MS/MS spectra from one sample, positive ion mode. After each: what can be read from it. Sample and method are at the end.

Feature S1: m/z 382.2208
87.0443   4%
115.0755   8% <C6H11O2+>
210.1104   4%
255.1382   3%
273.1486   4%
301.1438   6%
301.1803   6%
305.1388   3%
319.1541   8%
319.1906   4%
329.1383   5%
329.1750   8%
347.1485   12%
347.1860   12%
350.1942   100% <C17H29NNaO5+>
365.1591   13%
365.1970   8%
382.2220   43% <C18H33NNaO6+ precursor>
Annotation: Ion formula probably C18H33NNaO6+. This ion alone may not settle the call. Elutes at 404 s.

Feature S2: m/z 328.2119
95.0856   4% <C7H11+>
105.0700   9% <C8H9+>
108.0570   4%
109.0649   5% <C7H9O+>
112.0757   24%
119.0856   100% <C9H11+>
123.0805   18% <C8H11O+>
130.0863   11%
147.0805   57% <C10H11O+>
165.0912   30% <C10H13O2+>
166.0990   59% <C10H14O2+•>
183.1017   11% <C10H15O3+>
293.0036   11%
311.0142   6%
Annotation: Ion formula probably C17H30NO5+. Elutes at 422 s.

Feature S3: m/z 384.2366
95.0492   13% <C6H7O+>
99.0440   12% <C5H7O2+>
107.0856   48% <C8H11+>
119.0493   20% <C8H7O+>
135.0806   12% <C9H11O+>
151.1119   16% <C10H15O+>
183.1025   11% <C10H15O3+>
198.1491   24% <C11H20NO2+>
303.1589   15% <C18H23O4+>
320.1835   100%
321.1694   17% <C18H25O5+>
331.1539   16%
331.1913   26% <C20H27O4+>
349.1642   30%
349.2020   25% <C20H29O5+>
352.2100   52%
367.1752   17%
384.2402   25% <C20H34NO6+ precursor>
Annotation: Ion formula probably C20H34NO6+. A better scan would help confirm this. Elutes at 437 s.

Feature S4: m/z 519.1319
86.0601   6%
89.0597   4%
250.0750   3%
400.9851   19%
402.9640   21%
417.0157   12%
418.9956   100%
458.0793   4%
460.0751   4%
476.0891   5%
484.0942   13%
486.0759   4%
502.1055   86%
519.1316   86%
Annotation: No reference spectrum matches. Formula: undetermined. Precursor loses NH3 to 502.1055, H2O + NH3 to 484.0942. By mass alone: 86.0601 C4H8NO+. Elutes at 417 s.

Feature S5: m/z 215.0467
81.0701   16% <C6H9+>
91.0543   9% <C7H7+>
95.0492   11% <C6H7O+>
95.0856   29% <C7H11+>
96.0889   8%
98.9844   9% <H4O4P+>
107.0492   9% <C7H7O+>
115.0543   16% <C9H7+>
117.0699   18% <C9H9+>
119.0856   13% <C9H11+>
133.1013   10%
161.1327   28%
173.0963   8%
175.0157   100% <C6H8O4P+>
179.1432   14%
187.0156   90% <C7H8O4P+>
205.0262   14%
215.0470   72% <C9H12O4P+ precursor>
Annotation: C9H12O4P+; most likely C9H11O4P as [M+H]+. No structure assigned. Elutes at 433 s.

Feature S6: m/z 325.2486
81.0701   24% <C6H9+>
93.0699   22% <C7H9+>
95.0856   21% <C7H11+>
121.1013   26% <C9H13+>
133.1012   32% <C10H13+>
135.1170   22% <C10H15+>
145.1013   22% <C11H13+>
147.1169   30% <C11H15+>
161.0961   32% <C11H13O+>
171.1170   28% <C13H15+>
175.1119   32% <C12H15O+>
237.1642   29%
255.1746   60%
272.2010   47% <C18H26NO+>
273.1852   100%
290.2116   74% <C18H28NO2+>
291.1956   28%
325.2493   42% <C18H33N2O3+ precursor>
Annotation: C18H33N2O3+; most likely C18H32N2O3 as [M+H]+. No structure assigned. A better scan would help confirm this. Elutes at 419 s.

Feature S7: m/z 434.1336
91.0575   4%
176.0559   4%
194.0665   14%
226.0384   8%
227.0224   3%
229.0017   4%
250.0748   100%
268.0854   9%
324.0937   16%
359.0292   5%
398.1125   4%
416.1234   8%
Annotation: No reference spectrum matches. Formula: undetermined. Elutes at 414 s.

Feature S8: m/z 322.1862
97.1014   17% <C7H13+>
99.0443   13% <C5H7O2+>
101.0601   19% <C5H9O2+>
107.0854   15% <C8H11+>
113.0597   20% <C6H9O2+>
115.0754   19% <C6H11O2+>
125.0962   23% <C8H13O+>
133.1012   14% <C10H13+>
157.0499   48% <C7H9O4+>
157.0863   15% <C8H13O3+>
189.1122   18% <C9H17O4+>
203.0914   16% <C9H15O5+>
229.1436   100% <C12H21O4+>
287.1285   22%
287.1913   13%
289.9669   16%
305.1393   23%
305.1754   15%
Annotation: C14H28NO7+; most likely C14H24O7 as [M+NH4]+. No structure assigned. A better scan would help confirm this. Elutes at 422 s.

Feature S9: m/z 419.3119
85.0650   10% <C5H9O+>
95.0856   4% <C7H11+>
109.1015   7% <C8H13+>
137.0964   4% <C9H13O+>
139.0752   4% <C8H11O2+>
140.1072   10% <C8H14NO+>
149.0968   7% <C10H13O+>
154.1228   100% <C9H16NO+>
158.1175   6% <C8H16NO2+>
166.1225   5% <C10H16NO+>
167.1069   6% <C10H15O2+>
170.1175   6% <C9H16NO2+>
172.1333   79% <C9H18NO2+>
186.1492   10% <C10H20NO2+>
306.2070   11% <C18H28NO3+>
320.2220   6% <C19H30NO3+>
324.2173   23% <C18H30NO4+>
342.2279   30% <C18H32NO5+>
Annotation: Ion formula probably C21H43N2O6+. Elutes at 440 s.

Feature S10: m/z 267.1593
93.0700   23% <C7H9+>
95.0857   21% <C7H11+>
99.0442   27% <C5H7O2+>
107.0856   55% <C8H11+>
109.0649   23% <C7H9O+>
109.1012   23% <C8H13+>
119.0857   27% <C9H11+>
121.1013   23% <C9H13+>
123.0805   26% <C8H11O+>
133.1013   30% <C10H13+>
137.0963   66% <C9H13O+>
165.0913   26% <C10H13O2+>
183.1016   30% <C10H15O3+>
189.1276   34% <C13H17O+>
203.1432   21% <C14H19O+>
231.1383   40% <C15H19O2+>
249.1492   55% <C15H21O3+>
250.1803   100%
Annotation: Composition C15H23O4+; not identified further. Elutes at 405 s.

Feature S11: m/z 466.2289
87.0442   71% <C4H7O2+>
101.0599   3%
103.0755   22% <C5H11O2+>
105.0548   13% <C4H9O3+>
111.0441   5% <C6H7O2+>
155.0704   100% <C8H11O3+>
173.0811   34% <C8H13O4+>
187.0967   5% <C9H15O4+>
191.0915   22% <C8H15O5+>
241.1071   9% <C12H17O5+>
245.1386   13% <C12H21O5+>
259.1178   38% <C12H19O6+>
277.1287   18% <C12H21O7+>
345.1549   9% <C16H25O8+>
363.1653   6% <C16H27O9+>
431.2314   6%
Annotation: [M+NH4]+ of C20H32O11, probably CC(O)CC(=O)OC(C)CC(=O)OC(C)CC(=O)OC(C)CC(=O)OC(C)CC(=O)O. Class: Carboxylic acids and derivatives. Elutes at 440 s.
Structure candidates for C20H32O11 [M+NH4]+, most likely first: 0.72 CC(O)CC(=O)OC(C)CC(=O)OC(C)CC(=O)OC(C)CC(=O)OC(C)CC(=O)O; 0.28 none of these

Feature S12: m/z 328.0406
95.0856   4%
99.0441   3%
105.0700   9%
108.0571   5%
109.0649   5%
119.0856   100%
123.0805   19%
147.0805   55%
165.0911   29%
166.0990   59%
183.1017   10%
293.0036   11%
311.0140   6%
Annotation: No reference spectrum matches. Tentative formulas, best first: C14H15ClNO4S+ (score 0.38, explains 96%). Precursor loses H2O + NH3 to 293.0036. By mass alone: 123.0805 C8H11O+, 119.0856 C9H11+, 109.0649 C7H9O+, 105.0700 C8H9+. Elutes at 419 s.

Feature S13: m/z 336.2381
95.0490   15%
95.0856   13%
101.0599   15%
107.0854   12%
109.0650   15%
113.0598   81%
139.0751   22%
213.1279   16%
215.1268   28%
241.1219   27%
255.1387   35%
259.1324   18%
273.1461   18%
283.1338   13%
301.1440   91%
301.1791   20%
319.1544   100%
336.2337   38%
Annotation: Ion formula probably C16H34NO6+. A better scan would help confirm this. Some main peaks are unassigned, so the spectrum may be mixed. Elutes at 427 s.

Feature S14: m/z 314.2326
95.0857   10% <C7H11+>
99.0441   100% <C5H7O2+>
107.0857   12% <C8H11+>
109.1013   18% <C8H13+>
123.1168   11% <C9H15+>
131.0855   9% <C10H11+>
133.1013   16% <C10H13+>
151.0751   13% <C9H11O2+>
151.1118   16% <C10H15O+>
165.0913   12% <C10H13O2+>
173.1326   26%
175.1119   17%
191.1431   40%
215.1431   12% <C15H19O+>
233.1538   59% <C15H21O2+>
251.1643   58% <C15H23O3+>
279.1593   16%
297.1703   10%
Annotation: C17H32NO4+; most likely C17H28O4 as [M+NH4]+. No structure assigned. Elutes at 432 s.

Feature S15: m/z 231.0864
81.0701   4%
87.0078   4%
93.0699   4% <C7H9+>
95.0855   3%
99.0264   7%
105.0184   21% <C3H5O4+>
109.1013   6% <C8H13+>
111.0078   4% <C5H3O3+>
115.0391   5% <C5H7O3+>
121.1013   7%
129.0183   28% <C5H5O4+>
133.0496   52% <C5H9O4+>
139.0027   11%
155.0890   17%
157.0142   5% <C6H5O5+>
157.0497   100% <C7H9O4+>
196.1416   7%
Annotation: C10H15O6+; most likely C10H14O6 as [M+H]+. No structure assigned. Elutes at 419 s.
Structure candidates, most likely first: 0.07 5-ethoxy-3-ethoxycarbonyl-3-hydroxy-5-oxopentanoic acid, CCOC(=O)CC(O)(CC(=O)O)C(=O)OCC as [M+H-H2O]+; 0.06 CCOC(=O)CC(=O)CC(=O)C(=O)OCC as [M+H]+ (in silico); 0.05 CCOC(=O)CC(O)(CC(=O)OCC)C(=O)O as [M+H-H2O]+; 0.82 none of these

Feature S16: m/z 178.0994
79.0544   4% <C6H7+>
81.0701   5% <C6H9+>
83.0493   2%
83.0857   41% <C6H11+>
86.0601   9% <C4H8NO+>
97.1012   62% <C7H13+>
100.0757   7% <C5H10NO+>
100.1121   10% <C6H14N+>
107.0856   10%
124.1122   2%
125.0962   31%
142.1227   9% <C8H16NO+>
178.0994   100% <C8H17ClNO+ precursor>
Annotation: [M+H]+ of C8H16ClNO; best candidate, uncertain: 8-chlorooctanamide, NC(=O)CCCCCCCCl. Class: Fatty Acyls. Elutes at 403 s.
Structure candidates for C8H16ClNO [M+H]+, most likely first: 0.64 8-chlorooctanamide, NC(=O)CCCCCCCCl; 0.36 none of these

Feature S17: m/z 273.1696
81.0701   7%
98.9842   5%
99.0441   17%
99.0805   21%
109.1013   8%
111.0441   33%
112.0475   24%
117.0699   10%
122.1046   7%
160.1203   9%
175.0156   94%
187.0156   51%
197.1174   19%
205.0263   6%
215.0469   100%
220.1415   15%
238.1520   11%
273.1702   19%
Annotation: Composition C14H25O5+; not identified further. This ion alone may not settle the call. Some main peaks are unassigned, so the spectrum may be mixed. Elutes at 427 s.

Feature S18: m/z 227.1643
83.0494   4%
85.0650   6% <C5H9O+>
93.0700   8% <C7H9+>
95.0856   6% <C7H11+>
100.1122   48%
107.0856   12% <C8H11+>
109.1013   100% <C8H13+>
121.1013   16% <C9H13+>
123.0805   5% <C8H11O+>
127.1119   16% <C8H15O+>
133.1013   18% <C10H13+>
135.0807   6%
147.1169   4% <C11H15+>
149.1327   23% <C11H17+>
151.1120   6% <C10H15O+>
173.1327   12% <C13H17+>
191.1432   17% <C13H19O+>
209.1692   11%
Annotation: C13H23O3+; most likely C13H22O3 as [M+H]+. No structure assigned. Elutes at 410 s.

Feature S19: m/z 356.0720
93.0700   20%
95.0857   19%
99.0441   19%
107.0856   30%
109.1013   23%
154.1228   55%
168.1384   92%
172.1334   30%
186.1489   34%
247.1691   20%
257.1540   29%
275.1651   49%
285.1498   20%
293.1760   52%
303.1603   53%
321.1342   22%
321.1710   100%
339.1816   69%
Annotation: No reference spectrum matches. Formula: undetermined. By mass alone: 154.1228 C9H16NO+, 109.1013 C8H13+, 107.0856 C8H11+, 99.0441 C5H7O2+, 95.0857 C7H11+, 93.0700 C7H9+. Elutes at 421 s.

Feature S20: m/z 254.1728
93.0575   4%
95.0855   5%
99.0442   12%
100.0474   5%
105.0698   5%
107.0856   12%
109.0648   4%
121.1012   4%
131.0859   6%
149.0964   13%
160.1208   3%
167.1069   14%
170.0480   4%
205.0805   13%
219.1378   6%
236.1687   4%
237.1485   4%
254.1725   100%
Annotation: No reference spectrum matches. Formula: undetermined. Elutes at 411 s.

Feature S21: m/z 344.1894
83.0493   44% <C5H7O+>
93.0701   9% <C7H9+>
95.0857   9% <C7H11+>
99.0441   12% <C5H7O2+>
107.0856   11% <C8H11+>
123.0807   10% <C8H11O+>
183.1018   15% <C10H15O3+>
198.1313   51% <C11H20NS+>
216.1419   70% <C11H22NOS+>
233.0942   100%
244.1362   9% <C12H22NO2S+>
249.1488   12% <C15H21O3+>
262.1476   52% <C12H24NO3S+>
263.1645   12% <C16H23O3+>
291.1593   13%
309.1696   18%
327.1800   10%
344.1890   13% <C17H30NO4S+ precursor>
Annotation: C17H30NO4S+; most likely C17H29NO4S as [M+H]+. No structure assigned. A better scan would help confirm this. Elutes at 412 s.

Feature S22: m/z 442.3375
81.0701   3%
87.0442   5% <C4H7O2+>
89.0598   27% <C4H9O2+>
99.0441   53% <C5H7O2+>
99.0805   9% <C6H11O+>
101.0962   3%
115.0755   15% <C6H11O2+>
117.0911   100% <C6H13O2+>
133.0861   17% <C6H13O3+>
175.1331   43% <C9H19O3+>
177.1125   4%
233.1749   16% <C12H25O4+>
251.1852   5% <C12H27O5+>
425.3115   12% <C21H45O8+>
Annotation: Tentatively PPG (7), CC(O)COC(C)COC(C)COC(C)COC(C)COC(C)COC(C)CO or a related isomer (C21H44O8, [M+NH4]+). Elutes at 433 s.

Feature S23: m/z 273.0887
95.0493   5% <C6H7O+>
98.9843   8% <H4O4P+>
99.0804   4% <C6H11O+>
107.0493   5% <C7H7O+>
115.0543   8% <C9H7+>
117.0700   15% <C9H9+>
135.0806   4%
175.0156   73% <C6H8O4P+>
187.0156   80% <C7H8O4P+>
197.0361   4%
205.0262   9% <C7H10O5P+>
215.0470   100% <C9H12O4P+>
273.0880   7% <C12H18O5P+ precursor>
Annotation: Ion formula probably C12H18O5P+. Elutes at 420 s.

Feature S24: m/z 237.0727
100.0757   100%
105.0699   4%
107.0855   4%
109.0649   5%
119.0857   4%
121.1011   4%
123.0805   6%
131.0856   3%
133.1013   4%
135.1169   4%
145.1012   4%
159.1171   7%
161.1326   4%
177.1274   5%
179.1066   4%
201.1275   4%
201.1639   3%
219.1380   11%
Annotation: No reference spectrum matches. Formula: undetermined. By mass alone: 123.0805 C8H11O+. Elutes at 418 s.

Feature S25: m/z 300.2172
83.0493   28% <C5H7O+>
99.0440   61% <C5H7O2+>
111.0441   99% <C6H7O2+>
119.0857   26% <C9H11+>
121.1012   41% <C9H13+>
133.1012   27% <C10H13+>
144.0654   29%
159.1169   39% <C12H15+>
161.0962   26% <C11H13O+>
187.1120   26% <C13H15O+>
205.1225   41% <C13H17O2+>
219.1380   64% <C14H19O2+>
221.1172   31%
223.1329   28% <C13H19O3+>
237.1485   72% <C14H21O3+>
247.1334   42%
265.1440   100%
283.1534   84%
Annotation: Ion formula probably C16H30NO4+. Elutes at 425 s.

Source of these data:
Source given for the study: environmental samples
Acquired on: Q Exactive
Preparation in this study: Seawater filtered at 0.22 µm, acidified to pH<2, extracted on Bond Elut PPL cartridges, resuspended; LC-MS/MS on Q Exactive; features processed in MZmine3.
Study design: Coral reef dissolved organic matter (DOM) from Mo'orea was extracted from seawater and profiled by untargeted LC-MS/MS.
Setting: coral reef, Mo'orea
Material: seawater DOM (PPL extract)
Method: Q Exactive LC-MS/MS, PPL extract
Project: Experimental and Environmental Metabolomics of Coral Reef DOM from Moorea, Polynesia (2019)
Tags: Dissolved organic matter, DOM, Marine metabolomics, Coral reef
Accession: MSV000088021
